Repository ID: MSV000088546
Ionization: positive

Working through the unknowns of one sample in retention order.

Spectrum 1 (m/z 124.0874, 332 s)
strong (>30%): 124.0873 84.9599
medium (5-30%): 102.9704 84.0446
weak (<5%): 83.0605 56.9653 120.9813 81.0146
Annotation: Tentative composition C6H10N3+. May be an in-source fragment.

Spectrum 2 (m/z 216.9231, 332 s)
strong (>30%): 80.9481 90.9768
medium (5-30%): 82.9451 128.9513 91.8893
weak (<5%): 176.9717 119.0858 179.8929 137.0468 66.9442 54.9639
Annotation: Reads as salt cluster ion (C2O2ClF3Na3+). Estimated probability 0.97.

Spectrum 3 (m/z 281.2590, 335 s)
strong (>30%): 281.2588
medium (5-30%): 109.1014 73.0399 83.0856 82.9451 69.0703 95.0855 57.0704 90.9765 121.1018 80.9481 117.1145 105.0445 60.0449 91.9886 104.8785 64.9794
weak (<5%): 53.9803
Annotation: Tentative composition C17H33N2O+. Estimated probability 0.51.
Fragment ions: 281.2588 = precursor | 121.1018 = C9H13+ (loss of C8H20N2O) | 109.1014 = C8H13+ (loss of C9H20N2O) | 95.0855 = C7H11+ (loss of C10H22N2O) | 83.0856 = C6H11+ (loss of C11H22N2O) | 73.0399 = C2H5N2O+ | 69.0703 = C5H9+ | 60.0449 = C2H6NO+ | 57.0704 = C4H9+
